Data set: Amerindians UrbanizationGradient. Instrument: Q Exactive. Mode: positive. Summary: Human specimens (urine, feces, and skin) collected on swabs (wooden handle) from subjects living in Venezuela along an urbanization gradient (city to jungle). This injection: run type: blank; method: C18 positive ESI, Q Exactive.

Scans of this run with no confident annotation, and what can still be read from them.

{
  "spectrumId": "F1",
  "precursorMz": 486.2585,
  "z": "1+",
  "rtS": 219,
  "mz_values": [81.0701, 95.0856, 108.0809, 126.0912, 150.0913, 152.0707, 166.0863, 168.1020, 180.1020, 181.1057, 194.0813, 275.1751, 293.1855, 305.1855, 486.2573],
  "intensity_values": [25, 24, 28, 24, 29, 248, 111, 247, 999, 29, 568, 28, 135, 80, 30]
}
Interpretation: Ion C26H36N3O6+, likely [M+H]+ of C26H35N3O6; structure open.
Chance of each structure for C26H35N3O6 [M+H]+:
  CCC1C(=O)NC(Cc2[nH]c(Cc3[nH]c(C=O)c(C)c3CCC(=O)O)c(CCC(=O)O)c2C)C1C (in silico) 12%
  not listed 88%
Annotated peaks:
  152.0707 = C8H10NO2+
  166.0863 = C9H12NO2+
  168.1020 = C9H14NO2+
  180.1020 = C10H14NO2+
  194.0813 = C10H12NO3+
  293.1855 = C16H25N2O3+
  305.1855 = C17H25N2O3+
  486.2573 = C26H36N3O6+ precursor

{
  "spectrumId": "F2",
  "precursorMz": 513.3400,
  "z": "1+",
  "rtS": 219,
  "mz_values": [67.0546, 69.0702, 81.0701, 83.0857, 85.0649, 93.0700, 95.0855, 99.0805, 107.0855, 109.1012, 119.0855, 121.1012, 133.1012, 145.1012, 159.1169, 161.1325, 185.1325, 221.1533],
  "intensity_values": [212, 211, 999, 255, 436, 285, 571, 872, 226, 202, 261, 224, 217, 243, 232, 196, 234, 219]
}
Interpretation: Ion C28H49O8+, likely [M+H]+ of C28H48O8; structure open. This scan alone may not settle the call.
Annotated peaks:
  67.0546 = C5H7+
  69.0702 = C5H9+
  81.0701 = C6H9+
  83.0857 = C6H11+
  85.0649 = C5H9O+
  93.0700 = C7H9+
  95.0855 = C7H11+
  99.0805 = C6H11O+
  107.0855 = C8H11+
  109.1012 = C8H13+
  119.0855 = C9H11+
  145.1012 = C11H13+
  159.1169 = C12H15+
  161.1325 = C12H17+
  185.1325 = C14H17+
  221.1533 = C14H21O2+

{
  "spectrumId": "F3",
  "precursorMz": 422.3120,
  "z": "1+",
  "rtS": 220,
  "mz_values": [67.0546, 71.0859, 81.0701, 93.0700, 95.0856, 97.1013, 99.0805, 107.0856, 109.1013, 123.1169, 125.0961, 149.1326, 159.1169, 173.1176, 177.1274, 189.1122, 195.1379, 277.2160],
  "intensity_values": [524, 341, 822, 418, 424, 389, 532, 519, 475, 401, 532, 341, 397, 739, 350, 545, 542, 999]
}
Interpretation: Likely the lipid MG 18:1;O3 (C21H40O7, [M+NH4]+).
Annotated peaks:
  67.0546 = C5H7+
  71.0859 = C5H11+
  81.0701 = C6H9+
  93.0700 = C7H9+
  95.0856 = C7H11+
  97.1013 = C7H13+
  99.0805 = C6H11O+
  107.0856 = C8H11+
  109.1013 = C8H13+
  123.1169 = C9H15+
  125.0961 = C8H13O+
  149.1326 = C11H17+
  159.1169 = C12H15+
  173.1176 = C9H17O3+
  177.1274 = C12H17O+
  189.1122 = C9H17O4+
  195.1379 = C12H19O2+
  277.2160 = C18H29O2+

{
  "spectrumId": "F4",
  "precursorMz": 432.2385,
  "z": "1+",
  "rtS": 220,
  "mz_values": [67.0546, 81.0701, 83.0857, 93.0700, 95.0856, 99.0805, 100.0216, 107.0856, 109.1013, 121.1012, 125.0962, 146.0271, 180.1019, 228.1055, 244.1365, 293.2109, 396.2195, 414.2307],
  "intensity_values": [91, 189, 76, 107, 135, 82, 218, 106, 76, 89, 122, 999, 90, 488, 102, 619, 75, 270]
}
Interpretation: Ion C21H38NO6S+, likely [M+H]+ of C21H37NO6S; structure open.
Annotated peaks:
  67.0546 = C5H7+
  81.0701 = C6H9+
  83.0857 = C6H11+
  93.0700 = C7H9+
  95.0856 = C7H11+
  99.0805 = C6H11O+
  100.0216 = C4H6NS+
  107.0856 = C8H11+
  109.1013 = C8H13+
  125.0962 = C8H13O+
  146.0271 = C5H8NO2S+
  180.1019 = C10H14NO2+
  228.1055 = C11H18NO2S+
  244.1365 = C12H22NO2S+
  293.2109 = C18H29O3+
  396.2195 = C21H34NO4S+ (loss of 2 H2O)
  414.2307 = C21H36NO5S+ (loss of H2O)

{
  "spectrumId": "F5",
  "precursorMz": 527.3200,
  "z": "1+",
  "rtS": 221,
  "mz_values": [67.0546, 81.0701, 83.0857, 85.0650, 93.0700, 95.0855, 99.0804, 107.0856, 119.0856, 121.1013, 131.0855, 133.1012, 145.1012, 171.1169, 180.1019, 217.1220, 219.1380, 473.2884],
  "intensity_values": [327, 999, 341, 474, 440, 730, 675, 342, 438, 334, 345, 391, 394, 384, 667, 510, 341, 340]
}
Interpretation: Mass differences fit 3 H2O to 473.2884. Small ions: 171.1169 C13H15+, 145.1012 C11H13+, 131.0855 C10H11+, 119.0856 C9H11+, 107.0856 C8H11+, 95.0855 C7H11+, 93.0700 C7H9+, 83.0857 C6H11+, 81.0701 C6H9+, 67.0546 C5H7+. Formula candidates: C28H47O9+ 0.47.

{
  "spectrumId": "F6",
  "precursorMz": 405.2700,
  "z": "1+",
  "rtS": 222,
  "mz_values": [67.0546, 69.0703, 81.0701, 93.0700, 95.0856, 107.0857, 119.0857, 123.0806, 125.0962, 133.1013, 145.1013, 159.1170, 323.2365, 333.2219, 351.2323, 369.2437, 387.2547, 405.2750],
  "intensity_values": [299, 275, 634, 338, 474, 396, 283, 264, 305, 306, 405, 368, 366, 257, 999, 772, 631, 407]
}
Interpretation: Small ions: 159.1170 C12H15+, 145.1013 C11H13+, 119.0857 C9H11+, 107.0857 C8H11+, 95.0856 C7H11+, 93.0700 C7H9+, 81.0701 C6H9+, 69.0703 C5H9+, 67.0546 C5H7+.

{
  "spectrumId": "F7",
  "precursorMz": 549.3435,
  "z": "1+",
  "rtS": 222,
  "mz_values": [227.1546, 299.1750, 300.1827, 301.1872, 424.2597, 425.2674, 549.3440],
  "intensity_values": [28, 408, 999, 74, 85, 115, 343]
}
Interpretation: Tentative composition C32H45N4O4+. Another ion of the same compound would help confirm this.
Annotated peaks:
  299.1750 = C18H23N2O2+
  300.1827 = C18H24N2O2+•
  424.2597 = C25H34N3O3+
  425.2674 = C27H37O4+
  549.3440 = C32H45N4O4+ precursor

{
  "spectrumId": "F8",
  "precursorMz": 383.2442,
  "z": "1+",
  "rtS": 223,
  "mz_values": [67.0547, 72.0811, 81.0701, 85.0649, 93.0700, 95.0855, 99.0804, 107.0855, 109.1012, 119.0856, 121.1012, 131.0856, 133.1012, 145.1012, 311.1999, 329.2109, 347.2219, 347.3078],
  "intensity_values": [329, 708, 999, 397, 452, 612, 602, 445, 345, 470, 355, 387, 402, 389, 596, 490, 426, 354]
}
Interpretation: Tentative composition C21H35O6+. Another ion of the same compound would help confirm this.
Annotated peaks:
  67.0547 = C5H7+
  81.0701 = C6H9+
  85.0649 = C5H9O+
  93.0700 = C7H9+
  95.0855 = C7H11+
  99.0804 = C6H11O+
  107.0855 = C8H11+
  109.1012 = C8H13+
  119.0856 = C9H11+
  131.0856 = C10H11+
  145.1012 = C11H13+
  311.1999 = C21H27O2+ (loss of H8O4)
  329.2109 = C21H29O3+ (loss of 3 H2O)
  347.2219 = C21H31O4+ (loss of 2 H2O)

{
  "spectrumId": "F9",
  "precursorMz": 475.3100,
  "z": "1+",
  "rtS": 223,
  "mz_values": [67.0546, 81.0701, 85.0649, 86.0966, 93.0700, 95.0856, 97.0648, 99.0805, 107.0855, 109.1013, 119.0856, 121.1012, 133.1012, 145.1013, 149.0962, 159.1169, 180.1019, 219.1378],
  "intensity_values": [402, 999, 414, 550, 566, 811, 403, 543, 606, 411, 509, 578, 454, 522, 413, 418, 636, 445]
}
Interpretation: Small ions: 159.1169 C12H15+, 145.1013 C11H13+, 119.0856 C9H11+, 109.1013 C8H13+, 107.0855 C8H11+, 95.0856 C7H11+, 93.0700 C7H9+, 86.0966 C5H12N+, 81.0701 C6H9+, 67.0546 C5H7+. Commonly read as 86.0966 (leucine or isoleucine immonium), though other structures fit.

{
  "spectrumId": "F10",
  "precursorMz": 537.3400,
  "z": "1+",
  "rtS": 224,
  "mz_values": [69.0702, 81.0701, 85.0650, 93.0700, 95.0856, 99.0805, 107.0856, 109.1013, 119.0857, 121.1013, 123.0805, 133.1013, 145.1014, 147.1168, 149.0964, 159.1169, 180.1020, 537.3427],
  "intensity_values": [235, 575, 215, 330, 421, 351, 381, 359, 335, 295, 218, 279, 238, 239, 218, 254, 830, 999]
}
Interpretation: Small ions: 159.1169 C12H15+, 147.1168 C11H15+, 145.1014 C11H13+, 119.0857 C9H11+, 109.1013 C8H13+, 107.0856 C8H11+, 95.0856 C7H11+, 93.0700 C7H9+, 81.0701 C6H9+, 69.0702 C5H9+.

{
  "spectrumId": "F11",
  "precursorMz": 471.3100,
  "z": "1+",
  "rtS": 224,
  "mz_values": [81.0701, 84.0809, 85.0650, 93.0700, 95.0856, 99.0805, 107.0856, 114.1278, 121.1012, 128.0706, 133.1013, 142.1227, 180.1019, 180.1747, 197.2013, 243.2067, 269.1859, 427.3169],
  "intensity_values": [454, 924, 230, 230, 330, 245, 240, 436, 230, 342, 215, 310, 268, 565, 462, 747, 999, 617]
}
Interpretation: Small ions: 114.1278 C7H16N+, 107.0856 C8H11+, 95.0856 C7H11+, 93.0700 C7H9+, 84.0809 C5H10N+, 81.0701 C6H9+. Commonly read as 84.0809 (lysine or pipecolate immonium), though other structures fit.

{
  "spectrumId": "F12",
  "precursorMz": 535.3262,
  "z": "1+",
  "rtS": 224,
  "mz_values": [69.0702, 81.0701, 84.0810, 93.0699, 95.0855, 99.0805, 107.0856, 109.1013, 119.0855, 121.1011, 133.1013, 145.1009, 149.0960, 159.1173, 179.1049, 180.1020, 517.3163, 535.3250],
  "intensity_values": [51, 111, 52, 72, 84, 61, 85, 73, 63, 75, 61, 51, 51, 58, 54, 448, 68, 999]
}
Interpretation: Mass differences fit H2O to 517.3163. Small ions: 159.1173 C12H15+, 145.1009 C11H13+, 119.0855 C9H11+, 109.1013 C8H13+, 107.0856 C8H11+, 95.0855 C7H11+, 93.0699 C7H9+, 84.0810 C5H10N+, 81.0701 C6H9+, 69.0702 C5H9+.

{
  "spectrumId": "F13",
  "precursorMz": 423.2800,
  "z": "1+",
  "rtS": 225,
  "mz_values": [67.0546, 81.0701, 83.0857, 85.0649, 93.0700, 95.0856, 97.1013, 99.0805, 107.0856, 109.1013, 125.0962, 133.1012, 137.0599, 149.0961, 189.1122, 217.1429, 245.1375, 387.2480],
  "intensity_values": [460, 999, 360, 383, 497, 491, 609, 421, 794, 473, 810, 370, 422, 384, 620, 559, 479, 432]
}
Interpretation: Small ions: 109.1013 C8H13+, 107.0856 C8H11+, 97.1013 C7H13+, 95.0856 C7H11+, 93.0700 C7H9+, 83.0857 C6H11+, 81.0701 C6H9+, 67.0546 C5H7+. Formula candidates: C21H43O6S+ 0.17.

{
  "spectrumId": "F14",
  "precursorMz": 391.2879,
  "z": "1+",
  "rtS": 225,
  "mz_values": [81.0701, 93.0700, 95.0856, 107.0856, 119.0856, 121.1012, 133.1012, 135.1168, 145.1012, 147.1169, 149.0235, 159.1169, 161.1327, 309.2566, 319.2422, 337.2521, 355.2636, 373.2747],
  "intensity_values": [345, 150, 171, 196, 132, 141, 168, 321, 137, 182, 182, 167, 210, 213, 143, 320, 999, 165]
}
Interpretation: Small ions: 161.1327 C12H17+, 159.1169 C12H15+, 147.1169 C11H15+, 145.1012 C11H13+, 135.1168 C10H15+, 119.0856 C9H11+, 107.0856 C8H11+, 95.0856 C7H11+, 93.0700 C7H9+, 81.0701 C6H9+.

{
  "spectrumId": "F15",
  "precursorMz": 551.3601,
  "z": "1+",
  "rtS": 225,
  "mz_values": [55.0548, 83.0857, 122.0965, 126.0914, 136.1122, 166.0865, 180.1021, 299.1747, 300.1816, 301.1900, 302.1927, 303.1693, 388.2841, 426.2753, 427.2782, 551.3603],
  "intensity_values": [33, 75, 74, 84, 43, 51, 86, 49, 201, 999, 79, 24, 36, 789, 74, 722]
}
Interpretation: Tentative composition C32H47N4O4+.
Annotated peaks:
  83.0857 = C6H11+
  122.0965 = C8H12N+
  126.0914 = C7H12NO+
  136.1122 = C9H14N+
  166.0865 = C9H12NO2+
  180.1021 = C10H14NO2+
  299.1747 = C18H23N2O2+
  300.1816 = C18H24N2O2+•
  301.1900 = C18H25N2O2+
  426.2753 = C25H36N3O3+
  551.3603 = C32H47N4O4+ precursor

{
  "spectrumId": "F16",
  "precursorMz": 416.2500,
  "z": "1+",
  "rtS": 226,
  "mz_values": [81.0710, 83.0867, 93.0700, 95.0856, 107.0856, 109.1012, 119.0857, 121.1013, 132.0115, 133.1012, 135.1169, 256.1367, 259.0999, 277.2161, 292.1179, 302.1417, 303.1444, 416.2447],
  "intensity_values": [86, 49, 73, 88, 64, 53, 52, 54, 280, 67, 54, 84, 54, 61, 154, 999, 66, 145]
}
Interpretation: Small ions: 135.1169 C10H15+, 119.0857 C9H11+, 109.1012 C8H13+, 107.0856 C8H11+, 95.0856 C7H11+, 93.0700 C7H9+.

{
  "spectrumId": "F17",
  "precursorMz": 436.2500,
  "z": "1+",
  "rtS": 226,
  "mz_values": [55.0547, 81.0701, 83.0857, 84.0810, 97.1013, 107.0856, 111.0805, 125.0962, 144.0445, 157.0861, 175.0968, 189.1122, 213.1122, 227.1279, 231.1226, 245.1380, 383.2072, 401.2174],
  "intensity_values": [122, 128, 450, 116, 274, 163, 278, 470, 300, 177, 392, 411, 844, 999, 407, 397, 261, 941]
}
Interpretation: Small ions: 107.0856 C8H11+, 97.1013 C7H13+, 84.0810 C5H10N+, 83.0857 C6H11+, 81.0701 C6H9+, 55.0547 C4H7+.

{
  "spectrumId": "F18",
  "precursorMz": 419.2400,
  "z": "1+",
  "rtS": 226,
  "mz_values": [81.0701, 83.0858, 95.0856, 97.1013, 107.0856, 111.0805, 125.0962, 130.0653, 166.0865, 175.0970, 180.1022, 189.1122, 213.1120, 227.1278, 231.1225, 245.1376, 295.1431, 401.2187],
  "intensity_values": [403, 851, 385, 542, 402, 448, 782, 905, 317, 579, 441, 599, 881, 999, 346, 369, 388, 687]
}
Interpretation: Small ions: 130.0653 C9H8N+, 107.0856 C8H11+, 97.1013 C7H13+, 95.0856 C7H11+, 83.0858 C6H11+, 81.0701 C6H9+. Commonly read as 130.0653 (indole methylene), though other structures fit.

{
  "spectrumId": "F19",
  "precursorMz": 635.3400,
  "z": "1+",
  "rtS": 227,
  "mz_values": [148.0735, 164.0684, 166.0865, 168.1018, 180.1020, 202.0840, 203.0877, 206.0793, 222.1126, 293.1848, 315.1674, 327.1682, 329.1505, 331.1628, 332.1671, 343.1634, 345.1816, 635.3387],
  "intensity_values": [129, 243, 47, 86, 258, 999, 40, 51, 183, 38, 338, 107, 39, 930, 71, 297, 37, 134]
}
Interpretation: Ion C33H48N4NaO7+, likely [M+Na]+ of C33H48N4O7; structure open. Class: Tetrapyrroles and derivatives.
Annotated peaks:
  148.0735 = C7H11NNaO+
  164.0684 = C7H11NNaO2+
  166.0865 = C9H12NO2+
  168.1018 = C9H14NO2+
  180.1020 = C10H14NO2+
  202.0840 = C10H13NNaO2+
  206.0793 = C9H13NNaO3+
  222.1126 = C12H16NO3+
  635.3387 = C33H48N4NaO7+ precursor

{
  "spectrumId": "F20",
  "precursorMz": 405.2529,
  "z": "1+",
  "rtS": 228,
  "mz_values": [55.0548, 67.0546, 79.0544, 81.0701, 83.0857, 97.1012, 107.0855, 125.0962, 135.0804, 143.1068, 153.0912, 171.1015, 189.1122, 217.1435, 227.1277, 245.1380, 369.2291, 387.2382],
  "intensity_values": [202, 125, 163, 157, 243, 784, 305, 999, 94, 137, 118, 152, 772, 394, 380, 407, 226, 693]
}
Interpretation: Small ions: 107.0855 C8H11+, 97.1012 C7H13+, 83.0857 C6H11+, 81.0701 C6H9+, 79.0544 C6H7+, 67.0546 C5H7+, 55.0548 C4H7+.

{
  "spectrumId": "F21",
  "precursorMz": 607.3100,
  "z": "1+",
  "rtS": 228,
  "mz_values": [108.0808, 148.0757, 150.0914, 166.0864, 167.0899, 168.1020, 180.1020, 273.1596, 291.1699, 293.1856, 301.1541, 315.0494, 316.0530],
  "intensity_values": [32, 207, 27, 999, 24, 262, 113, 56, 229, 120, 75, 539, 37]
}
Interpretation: Tentative composition C33H43N4O7+. Class: Tetrapyrroles and derivatives.
Annotated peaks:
  148.0757 = C9H10NO+
  166.0864 = C9H12NO2+
  168.1020 = C9H14NO2+
  180.1020 = C10H14NO2+
  273.1596 = C16H21N2O2+
  291.1699 = C16H23N2O3+
  293.1856 = C16H25N2O3+
  301.1541 = C17H21N2O3+
  315.0494 = C16H11O7+

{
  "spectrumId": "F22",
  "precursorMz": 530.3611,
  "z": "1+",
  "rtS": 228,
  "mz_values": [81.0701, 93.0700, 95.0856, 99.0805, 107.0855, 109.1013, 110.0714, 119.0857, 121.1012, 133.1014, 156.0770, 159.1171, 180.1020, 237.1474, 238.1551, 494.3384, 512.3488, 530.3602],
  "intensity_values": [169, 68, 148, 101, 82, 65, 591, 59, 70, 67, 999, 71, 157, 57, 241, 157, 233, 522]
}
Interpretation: Tentative composition C30H48N3O5+. This scan alone may not settle the call.
Annotated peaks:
  81.0701 = C6H9+
  93.0700 = C7H9+
  95.0856 = C7H11+
  99.0805 = C6H11O+
  107.0855 = C8H11+
  109.1013 = C8H13+
  110.0714 = C5H8N3+
  119.0857 = C9H11+
  156.0770 = C6H10N3O2+
  159.1171 = C12H15+
  180.1020 = C10H14NO2+
  238.1551 = C12H20N3O2+
  494.3384 = C30H44N3O3+ (loss of 2 H2O)
  512.3488 = C30H46N3O4+ (loss of H2O)
  530.3602 = C30H48N3O5+ precursor

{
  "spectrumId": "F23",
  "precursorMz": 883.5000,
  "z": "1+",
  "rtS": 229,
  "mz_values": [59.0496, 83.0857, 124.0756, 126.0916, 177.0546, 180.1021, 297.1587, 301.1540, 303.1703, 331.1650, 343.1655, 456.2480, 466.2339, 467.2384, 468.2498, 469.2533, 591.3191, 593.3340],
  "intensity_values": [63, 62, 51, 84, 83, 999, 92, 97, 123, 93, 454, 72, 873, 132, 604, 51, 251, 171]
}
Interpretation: Small ions: 83.0857 C6H11+, 59.0496 C3H7O+.

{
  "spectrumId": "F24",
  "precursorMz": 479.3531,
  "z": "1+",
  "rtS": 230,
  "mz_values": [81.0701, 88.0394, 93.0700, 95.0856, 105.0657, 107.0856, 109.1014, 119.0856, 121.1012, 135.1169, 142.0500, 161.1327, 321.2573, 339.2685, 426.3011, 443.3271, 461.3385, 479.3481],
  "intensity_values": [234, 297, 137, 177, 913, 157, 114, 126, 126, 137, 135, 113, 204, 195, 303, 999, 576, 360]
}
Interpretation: Small ions: 161.1327 C12H17+, 142.0500 C6H8NO3+, 135.1169 C10H15+, 119.0856 C9H11+, 109.1014 C8H13+, 107.0856 C8H11+, 105.0657 C3H9N2O2+, 95.0856 C7H11+, 93.0700 C7H9+, 88.0394 C3H6NO2+, 81.0701 C6H9+.

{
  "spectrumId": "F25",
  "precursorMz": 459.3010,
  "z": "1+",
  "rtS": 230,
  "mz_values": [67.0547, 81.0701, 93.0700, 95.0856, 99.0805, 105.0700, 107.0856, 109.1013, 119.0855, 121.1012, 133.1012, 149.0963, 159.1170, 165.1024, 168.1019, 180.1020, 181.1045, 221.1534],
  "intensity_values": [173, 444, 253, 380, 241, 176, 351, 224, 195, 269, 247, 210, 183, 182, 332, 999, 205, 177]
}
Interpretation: Small ions: 159.1170 C12H15+, 119.0855 C9H11+, 109.1013 C8H13+, 107.0856 C8H11+, 105.0700 C8H9+, 95.0856 C7H11+, 93.0700 C7H9+, 81.0701 C6H9+, 67.0547 C5H7+. Formula candidates: C30H39N2O2+ 0.24.
